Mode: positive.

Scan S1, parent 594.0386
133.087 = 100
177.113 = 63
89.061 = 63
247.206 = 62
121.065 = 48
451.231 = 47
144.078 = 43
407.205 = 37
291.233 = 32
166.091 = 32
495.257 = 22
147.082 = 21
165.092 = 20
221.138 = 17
Small ions: 89.061 C4H9O2+. RT 414 s.

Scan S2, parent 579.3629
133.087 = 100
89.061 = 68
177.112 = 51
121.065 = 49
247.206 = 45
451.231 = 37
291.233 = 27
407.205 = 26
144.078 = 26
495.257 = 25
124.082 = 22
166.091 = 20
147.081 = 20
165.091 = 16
Small ions: 89.061 C4H9O2+. RT 414 s.

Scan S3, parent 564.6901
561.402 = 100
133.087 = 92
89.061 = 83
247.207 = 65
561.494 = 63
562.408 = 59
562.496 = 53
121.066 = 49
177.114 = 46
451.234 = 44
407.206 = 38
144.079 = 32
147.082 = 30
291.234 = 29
Small ions: 89.061 C4H9O2+. RT 415 s.

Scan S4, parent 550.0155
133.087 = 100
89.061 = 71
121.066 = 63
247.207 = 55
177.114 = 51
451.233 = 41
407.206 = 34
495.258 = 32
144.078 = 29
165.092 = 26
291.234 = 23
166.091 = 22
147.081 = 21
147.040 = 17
Small ions: 89.061 C4H9O2+. RT 415 s.

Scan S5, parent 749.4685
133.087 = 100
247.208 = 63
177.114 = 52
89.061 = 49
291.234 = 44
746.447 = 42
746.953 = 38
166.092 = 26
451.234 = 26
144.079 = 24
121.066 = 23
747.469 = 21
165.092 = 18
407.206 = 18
Small ions: 89.061 C4H9O2+. RT 416 s.

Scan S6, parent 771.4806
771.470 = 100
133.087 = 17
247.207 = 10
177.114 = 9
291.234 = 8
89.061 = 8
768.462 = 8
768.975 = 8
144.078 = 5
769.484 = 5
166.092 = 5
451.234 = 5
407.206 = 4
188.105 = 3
Small ions: 89.061 C4H9O2+. RT 416 s.

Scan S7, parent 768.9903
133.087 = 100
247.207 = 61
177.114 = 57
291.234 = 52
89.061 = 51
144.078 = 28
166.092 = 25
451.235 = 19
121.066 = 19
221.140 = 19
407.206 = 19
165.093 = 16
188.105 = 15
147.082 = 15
Small ions: 89.061 C4H9O2+. RT 416 s.

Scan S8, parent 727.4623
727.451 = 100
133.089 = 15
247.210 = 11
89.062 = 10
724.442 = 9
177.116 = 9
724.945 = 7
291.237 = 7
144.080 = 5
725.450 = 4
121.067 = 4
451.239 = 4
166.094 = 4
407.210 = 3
Ion formula probably C37H68NaO12+. Another ion of the same compound would help confirm this. RT 417 s.

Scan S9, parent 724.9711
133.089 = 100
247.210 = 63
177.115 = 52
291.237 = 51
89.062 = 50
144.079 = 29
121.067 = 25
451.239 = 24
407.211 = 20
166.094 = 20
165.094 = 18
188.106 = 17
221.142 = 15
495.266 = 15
Not annotated. RT 418 s.

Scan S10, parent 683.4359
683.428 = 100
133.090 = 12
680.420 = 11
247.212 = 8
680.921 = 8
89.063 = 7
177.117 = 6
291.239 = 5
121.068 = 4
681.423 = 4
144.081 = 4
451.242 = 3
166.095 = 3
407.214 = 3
Ion formula probably C35H64NaO11+. A better scan would help confirm this. RT 418 s.

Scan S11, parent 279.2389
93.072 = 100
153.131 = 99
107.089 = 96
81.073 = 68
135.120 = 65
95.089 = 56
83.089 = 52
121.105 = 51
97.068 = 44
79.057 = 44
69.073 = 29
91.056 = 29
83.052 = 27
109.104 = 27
Not annotated. RT 427 s.

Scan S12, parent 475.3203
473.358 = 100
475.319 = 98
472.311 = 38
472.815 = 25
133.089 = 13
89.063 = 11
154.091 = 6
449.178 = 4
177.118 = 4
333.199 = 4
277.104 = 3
Ion formula probably C27H43N2O5+. This spectrum alone may not be enough to confirm it. Some main peaks are unassigned, so the spectrum may be mixed. RT 435 s.

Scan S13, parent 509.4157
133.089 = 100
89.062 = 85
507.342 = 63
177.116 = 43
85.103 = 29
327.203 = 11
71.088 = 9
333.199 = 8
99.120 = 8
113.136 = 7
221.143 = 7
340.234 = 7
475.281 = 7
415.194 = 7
Small ions: 89.062 C4H9O2+, 85.103 C6H13+. RT 438 s.

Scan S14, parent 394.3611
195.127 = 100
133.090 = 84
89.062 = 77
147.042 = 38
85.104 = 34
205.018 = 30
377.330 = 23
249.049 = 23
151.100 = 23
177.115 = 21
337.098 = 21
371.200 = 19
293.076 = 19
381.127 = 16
No annotation. RT 445 s.

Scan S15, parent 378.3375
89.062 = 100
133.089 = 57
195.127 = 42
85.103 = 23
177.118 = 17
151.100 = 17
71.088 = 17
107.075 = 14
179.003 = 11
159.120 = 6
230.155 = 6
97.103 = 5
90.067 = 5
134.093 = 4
Small ions: 97.103 C7H13+, 85.103 C6H13+. RT 453 s.

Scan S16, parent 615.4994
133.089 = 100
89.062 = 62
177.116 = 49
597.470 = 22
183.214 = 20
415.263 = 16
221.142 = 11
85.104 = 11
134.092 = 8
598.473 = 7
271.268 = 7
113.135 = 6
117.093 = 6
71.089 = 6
Ion formula probably C37H68NaO5+. This spectrum alone may not be enough to confirm it. Some main peaks are unassigned, so the spectrum may be mixed. RT 456 s.

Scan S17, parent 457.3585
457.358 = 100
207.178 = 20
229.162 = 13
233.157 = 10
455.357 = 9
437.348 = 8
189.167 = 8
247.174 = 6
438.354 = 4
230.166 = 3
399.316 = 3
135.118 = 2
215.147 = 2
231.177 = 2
Neutral losses: HF to 437.348. Small ions: 135.118 C10H15+. RT 457 s.

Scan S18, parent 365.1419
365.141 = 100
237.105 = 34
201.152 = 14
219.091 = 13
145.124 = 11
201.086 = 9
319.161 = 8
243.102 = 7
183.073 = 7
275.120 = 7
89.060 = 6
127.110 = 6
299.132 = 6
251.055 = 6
Ion formula probably C20H22NaO5+. A better scan would help confirm this. RT 464 s.

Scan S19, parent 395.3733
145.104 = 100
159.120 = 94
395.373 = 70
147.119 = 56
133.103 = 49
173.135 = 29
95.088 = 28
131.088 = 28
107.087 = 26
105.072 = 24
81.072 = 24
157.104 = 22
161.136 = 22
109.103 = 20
Ion formula probably C29H47+. A better scan would help confirm this. Some main peaks are unassigned, so the spectrum may be mixed. RT 467 s.

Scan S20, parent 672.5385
133.088 = 100
89.062 = 51
177.115 = 48
672.537 = 30 precursor
655.511 = 30 C38H71O8+
197.229 = 21 C14H29+
459.286 = 20
669.447 = 14
221.138 = 14
656.507 = 13 C37H70NO8+
117.095 = 11
178.118 = 10
265.167 = 9 C12H25O6+
85.105 = 8
Ion formula probably C38H74NO8+. This spectrum alone may not be enough to confirm it. RT 469 s.

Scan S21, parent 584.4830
133.088 = 100 C6H13O3+
89.062 = 59 C4H9O2+
177.114 = 46 C8H17O4+
371.236 = 22
567.458 = 20
197.230 = 16
584.484 = 13
327.205 = 11 C14H31O8+
134.093 = 9
568.458 = 9
241.258 = 7
178.120 = 7
85.103 = 7 C6H13+
285.287 = 7
Ion formula probably C30H66NO9+. A better scan would help confirm this. RT 471 s.
Chance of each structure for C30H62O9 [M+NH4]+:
- CCCCCCCCCCCCCCOCCOCCOCCOCCOCCOCCOCCOCCO 0.42
- none of these 0.58

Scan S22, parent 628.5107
133.088 = 100 C6H13O3+
89.062 = 70
177.114 = 47 C8H17O4+
611.485 = 21
628.510 = 20
197.228 = 18 C14H29+
415.263 = 14
221.143 = 13
85.104 = 12
625.050 = 11
625.386 = 11
612.484 = 11
178.118 = 10
127.151 = 9
Ion formula probably C32H70NO10+. A better scan would help confirm this. RT 471 s.
Chance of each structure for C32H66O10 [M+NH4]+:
- CCCCCCCCCCCCCCOCCOCCOCCOCCOCCOCCOCCOCCOCCO 0.30
- CCCCCCCCOCCOCCOCCOCCOCCOCCOCCOCCOCCOCCCCCC 0.04
- CCCCCCCOCCOCCOCCOCCOCCOCCOCCOCCOCCOCCCCCCC 0.03
- none of these 0.63

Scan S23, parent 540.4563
133.088 = 100
89.062 = 67
177.114 = 50
327.205 = 35 C14H31O8+
523.433 = 24
141.166 = 14 C10H21+
285.283 = 13 C18H37O2+
283.183 = 9
197.227 = 9 C14H29+
221.141 = 9
328.214 = 8
195.129 = 8
178.122 = 8 C11H16NO+
239.153 = 7
Ion formula probably C28H62NO8+. A better scan would help confirm this. RT 472 s.
Chance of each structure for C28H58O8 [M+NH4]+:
- CCCCCCCCCCCCCCOCCOCCOCCOCCOCCOCCOCCO 0.35
- none of these 0.65

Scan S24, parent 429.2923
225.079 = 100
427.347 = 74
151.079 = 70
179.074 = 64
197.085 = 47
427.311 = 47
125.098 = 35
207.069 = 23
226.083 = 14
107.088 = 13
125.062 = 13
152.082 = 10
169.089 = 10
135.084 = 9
Ion formula probably C23H41O7+. A better scan would help confirm this. Some main peaks are unassigned, so the spectrum may be mixed. RT 473 s.

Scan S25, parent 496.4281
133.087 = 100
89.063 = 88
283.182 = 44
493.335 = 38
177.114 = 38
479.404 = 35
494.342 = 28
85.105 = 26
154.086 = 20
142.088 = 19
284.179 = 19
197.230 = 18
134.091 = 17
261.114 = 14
Ion formula probably C26H58NO7+. A better scan would help confirm this. RT 474 s.

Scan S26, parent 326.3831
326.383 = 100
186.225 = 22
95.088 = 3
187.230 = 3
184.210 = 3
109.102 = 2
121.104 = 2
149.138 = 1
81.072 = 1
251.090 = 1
Ion formula probably C22H48N+. A better scan would help confirm this. RT 477 s.

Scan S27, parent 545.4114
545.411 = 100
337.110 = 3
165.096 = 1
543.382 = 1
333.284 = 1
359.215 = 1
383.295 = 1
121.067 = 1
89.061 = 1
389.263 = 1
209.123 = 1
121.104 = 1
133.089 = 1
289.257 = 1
Ion formula probably C28H58NaO8+. Another ion of the same compound would help confirm this. RT 479 s.

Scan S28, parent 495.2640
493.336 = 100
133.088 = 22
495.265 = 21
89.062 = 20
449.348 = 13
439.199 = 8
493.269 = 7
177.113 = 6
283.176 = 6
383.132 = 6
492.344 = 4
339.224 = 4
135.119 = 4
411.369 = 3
Ion formula probably C30H40O4P+. A better scan would help confirm this. Some main peaks are unassigned, so the spectrum may be mixed. RT 481 s.

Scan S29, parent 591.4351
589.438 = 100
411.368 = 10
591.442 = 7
Ion formula probably C35H59O7+. Some main peaks are unassigned, so the spectrum may be mixed. RT 483 s.

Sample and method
Sample origin: Homo sapiens
MS platform: maXis
Preparation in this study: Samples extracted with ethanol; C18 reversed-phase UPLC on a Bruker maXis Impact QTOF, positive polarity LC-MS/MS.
Run details: method: C18 RP-UPLC maXis Impact positive mode; clinical group: healthy late preterm infant; material: oral cavity swab
Tags: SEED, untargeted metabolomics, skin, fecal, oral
